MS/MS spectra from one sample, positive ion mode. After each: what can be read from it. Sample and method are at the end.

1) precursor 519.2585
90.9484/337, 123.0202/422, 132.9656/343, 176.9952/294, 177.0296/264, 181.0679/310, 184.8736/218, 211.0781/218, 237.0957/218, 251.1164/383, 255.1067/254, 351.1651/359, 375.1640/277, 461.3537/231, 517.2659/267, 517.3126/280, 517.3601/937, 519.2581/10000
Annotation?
Best ion formula, uncertain: C27H34F3N4O3+. tR 488 s.

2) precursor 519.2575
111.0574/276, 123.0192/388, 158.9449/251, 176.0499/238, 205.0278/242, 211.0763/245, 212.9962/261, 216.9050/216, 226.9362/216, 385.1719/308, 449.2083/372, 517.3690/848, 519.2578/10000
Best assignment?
Best ion formula, uncertain: C27H34F3N4O3+. Class: Indoles and derivatives. A better scan would help confirm this. Estimated probability 0.80. tR 491 s.
Peak formulas, by exact mass: 519.2578 C27H34F3N4O3+ precursor; 449.2083 C27H26F3N3+•; 385.1719 C22H23F2N2O2+; 111.0574 C2H8FN2O2+

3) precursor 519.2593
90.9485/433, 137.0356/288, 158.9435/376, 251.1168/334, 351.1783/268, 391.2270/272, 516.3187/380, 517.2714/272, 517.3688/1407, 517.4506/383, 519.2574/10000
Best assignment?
Best ion formula, uncertain: C27H34F3N4O3+. A better scan would help confirm this. tR 492 s.

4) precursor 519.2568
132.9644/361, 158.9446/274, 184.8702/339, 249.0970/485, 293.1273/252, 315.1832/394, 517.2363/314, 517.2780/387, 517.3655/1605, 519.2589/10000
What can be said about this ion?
Best ion formula, uncertain: C27H34F3N4O3+. A better scan would help confirm this. tR 494 s.

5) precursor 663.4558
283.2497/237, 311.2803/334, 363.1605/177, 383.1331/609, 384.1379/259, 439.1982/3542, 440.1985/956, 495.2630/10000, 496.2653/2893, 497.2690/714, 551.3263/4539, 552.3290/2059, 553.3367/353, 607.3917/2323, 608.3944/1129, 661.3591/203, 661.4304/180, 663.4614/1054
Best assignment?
The ion is C42H64O4P+. A better scan would help confirm this. tR 504 s.

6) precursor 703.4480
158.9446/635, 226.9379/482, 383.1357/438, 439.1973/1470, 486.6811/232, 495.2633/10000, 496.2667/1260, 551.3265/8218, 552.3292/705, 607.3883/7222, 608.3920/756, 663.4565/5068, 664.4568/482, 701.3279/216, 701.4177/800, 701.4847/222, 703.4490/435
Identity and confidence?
Best ion formula, uncertain: C42H65NaO5P+. Estimated probability 0.87. tR 504 s.
Peak formulas, by exact mass: 703.4490 C42H65NaO5P+ precursor; 607.3883 C36H57NaO4P+; 495.2633 C28H41NaO4P+; 158.9446 C2HNaO5P+

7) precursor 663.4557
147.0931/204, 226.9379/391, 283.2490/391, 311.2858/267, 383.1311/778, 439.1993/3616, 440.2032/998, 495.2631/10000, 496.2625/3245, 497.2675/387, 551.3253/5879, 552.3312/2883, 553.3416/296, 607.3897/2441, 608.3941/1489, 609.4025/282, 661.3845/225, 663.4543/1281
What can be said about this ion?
The ion is C42H64O4P+. A better scan would help confirm this. tR 505 s.

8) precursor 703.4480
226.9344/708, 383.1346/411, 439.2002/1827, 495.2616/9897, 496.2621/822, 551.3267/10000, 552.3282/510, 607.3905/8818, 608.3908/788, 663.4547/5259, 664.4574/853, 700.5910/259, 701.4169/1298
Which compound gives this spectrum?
Best ion formula, uncertain: C42H65NaO5P+. Estimated probability 0.87. tR 506 s.
Peak formulas, by exact mass: 663.4547 C42H64O4P+; 439.2002 C24H33NaO4P+

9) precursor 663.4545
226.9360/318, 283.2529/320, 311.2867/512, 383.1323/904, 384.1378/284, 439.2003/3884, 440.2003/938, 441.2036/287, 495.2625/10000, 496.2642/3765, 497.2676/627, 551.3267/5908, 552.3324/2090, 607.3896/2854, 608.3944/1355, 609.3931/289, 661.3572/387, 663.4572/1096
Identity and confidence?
The ion is C42H64O4P+. A better scan would help confirm this. tR 507 s.

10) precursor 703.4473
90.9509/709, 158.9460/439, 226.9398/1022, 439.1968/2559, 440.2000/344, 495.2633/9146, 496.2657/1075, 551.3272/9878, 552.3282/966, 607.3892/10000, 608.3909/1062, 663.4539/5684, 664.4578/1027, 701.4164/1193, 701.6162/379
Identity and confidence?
Best ion formula, uncertain: C42H65NaO5P+. Estimated probability 0.87. tR 507 s.
Peak formulas, by exact mass: 663.4539 C42H64O4P+; 495.2633 C28H41NaO4P+; 158.9460 C2HNaO5P+

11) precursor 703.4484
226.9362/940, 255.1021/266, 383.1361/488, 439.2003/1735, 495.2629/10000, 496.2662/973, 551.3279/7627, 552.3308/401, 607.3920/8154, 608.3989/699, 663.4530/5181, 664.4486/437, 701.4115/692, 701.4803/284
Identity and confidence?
Best ion formula, uncertain: C42H65NaO5P+. Estimated probability 0.87. tR 509 s.
Peak formulas, by exact mass: 607.3920 C38H56O4P+; 495.2629 C28H41NaO4P+; 439.2003 C24H33NaO4P+

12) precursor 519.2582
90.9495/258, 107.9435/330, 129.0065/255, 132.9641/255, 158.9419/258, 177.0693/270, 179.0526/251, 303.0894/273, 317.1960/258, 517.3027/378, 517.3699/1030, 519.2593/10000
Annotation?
The ion is C27H34F3N4O3+. A better scan would help confirm this. tR 520 s.

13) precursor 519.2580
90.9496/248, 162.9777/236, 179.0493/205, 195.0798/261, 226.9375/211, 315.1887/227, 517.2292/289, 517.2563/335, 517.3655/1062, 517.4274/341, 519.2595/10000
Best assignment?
The ion is C27H34F3N4O3+. A better scan would help confirm this. tR 526 s.

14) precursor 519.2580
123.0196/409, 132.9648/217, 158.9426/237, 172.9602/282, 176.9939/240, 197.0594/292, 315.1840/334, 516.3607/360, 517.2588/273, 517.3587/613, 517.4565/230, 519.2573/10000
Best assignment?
The ion is C27H34F3N4O3+. A better scan would help confirm this. tR 527 s.

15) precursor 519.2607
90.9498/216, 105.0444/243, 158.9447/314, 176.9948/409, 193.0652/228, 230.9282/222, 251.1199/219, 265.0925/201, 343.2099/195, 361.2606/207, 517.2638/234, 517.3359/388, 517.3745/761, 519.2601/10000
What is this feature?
Best ion formula, uncertain: C27H34F3N4O3+. A better scan would help confirm this. tR 529 s.

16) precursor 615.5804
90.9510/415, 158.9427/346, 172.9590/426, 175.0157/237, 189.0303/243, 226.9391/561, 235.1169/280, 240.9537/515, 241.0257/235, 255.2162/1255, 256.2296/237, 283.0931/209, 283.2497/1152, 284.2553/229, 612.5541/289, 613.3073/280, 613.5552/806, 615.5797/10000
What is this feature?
Likely inorganic or metal-containing ion. Estimated probability 0.80. tR 530 s.

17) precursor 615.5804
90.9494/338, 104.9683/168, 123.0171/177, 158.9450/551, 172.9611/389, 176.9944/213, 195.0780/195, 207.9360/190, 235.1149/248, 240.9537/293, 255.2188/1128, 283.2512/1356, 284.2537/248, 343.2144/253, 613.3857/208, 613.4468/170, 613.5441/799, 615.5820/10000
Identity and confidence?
Best ion formula, uncertain: C38H76N2NaO2+. A better scan would help confirm this. tR 532 s.

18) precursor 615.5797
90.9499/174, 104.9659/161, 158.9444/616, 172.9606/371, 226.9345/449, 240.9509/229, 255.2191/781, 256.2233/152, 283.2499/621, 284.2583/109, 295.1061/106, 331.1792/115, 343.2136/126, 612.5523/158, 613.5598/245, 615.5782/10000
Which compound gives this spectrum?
Best ion formula, uncertain: C38H76N2NaO2+. A better scan would help confirm this. tR 536 s.

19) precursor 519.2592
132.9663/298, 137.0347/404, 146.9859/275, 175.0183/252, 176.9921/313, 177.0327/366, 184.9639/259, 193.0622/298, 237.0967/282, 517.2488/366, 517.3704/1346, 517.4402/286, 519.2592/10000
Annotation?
Best ion formula, uncertain: C26H40NaO9+. A better scan would help confirm this. tR 540 s.

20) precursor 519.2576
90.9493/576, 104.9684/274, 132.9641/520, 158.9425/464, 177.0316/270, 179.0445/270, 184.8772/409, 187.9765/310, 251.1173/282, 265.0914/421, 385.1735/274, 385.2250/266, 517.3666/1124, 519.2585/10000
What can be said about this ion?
Best ion formula, uncertain: C27H34F3N4O3+. A better scan would help confirm this. tR 542 s.

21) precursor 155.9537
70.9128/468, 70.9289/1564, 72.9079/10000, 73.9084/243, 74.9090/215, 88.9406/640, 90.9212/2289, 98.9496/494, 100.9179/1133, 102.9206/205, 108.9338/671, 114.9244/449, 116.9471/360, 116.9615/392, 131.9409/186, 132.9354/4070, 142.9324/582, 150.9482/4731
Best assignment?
Likely inorganic or metal-containing ion. Estimated probability 0.80. tR 567 s.

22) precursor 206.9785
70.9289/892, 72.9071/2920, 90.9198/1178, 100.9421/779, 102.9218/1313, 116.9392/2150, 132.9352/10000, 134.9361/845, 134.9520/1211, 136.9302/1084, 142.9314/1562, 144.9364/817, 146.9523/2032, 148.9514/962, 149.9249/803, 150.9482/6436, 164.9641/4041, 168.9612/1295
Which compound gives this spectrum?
Likely inorganic or metal-containing ion. Estimated probability 0.80. tR 567 s.

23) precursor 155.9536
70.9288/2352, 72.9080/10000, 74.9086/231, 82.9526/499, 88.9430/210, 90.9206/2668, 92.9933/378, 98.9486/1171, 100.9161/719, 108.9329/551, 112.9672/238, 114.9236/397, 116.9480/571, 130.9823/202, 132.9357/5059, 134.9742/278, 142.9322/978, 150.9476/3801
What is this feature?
Likely inorganic or metal-containing ion. Estimated probability 0.80. tR 570 s.

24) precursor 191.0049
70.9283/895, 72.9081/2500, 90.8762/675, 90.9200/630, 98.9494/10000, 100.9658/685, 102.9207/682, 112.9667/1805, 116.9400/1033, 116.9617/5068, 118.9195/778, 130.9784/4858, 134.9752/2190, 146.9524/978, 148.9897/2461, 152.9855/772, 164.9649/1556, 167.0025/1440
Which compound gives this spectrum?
Likely inorganic or metal-containing ion. Estimated probability 0.80. tR 571 s.

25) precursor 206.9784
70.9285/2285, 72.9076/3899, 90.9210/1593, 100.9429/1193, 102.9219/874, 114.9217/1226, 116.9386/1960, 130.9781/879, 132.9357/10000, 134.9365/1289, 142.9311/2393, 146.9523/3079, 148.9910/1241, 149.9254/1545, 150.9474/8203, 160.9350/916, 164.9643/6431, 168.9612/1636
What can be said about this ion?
Likely inorganic or metal-containing ion. Estimated probability 0.80. tR 571 s.

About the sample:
Organism: Staphylococcus sp.
Acquired on: impact HD
Material: culture extract of skin isolate
Extract: SPE HLB, 100% MeOH elution
Medium: TSB
Setting: human skin isolate
Data set: Human Skin Microbiome Isolates
Tags: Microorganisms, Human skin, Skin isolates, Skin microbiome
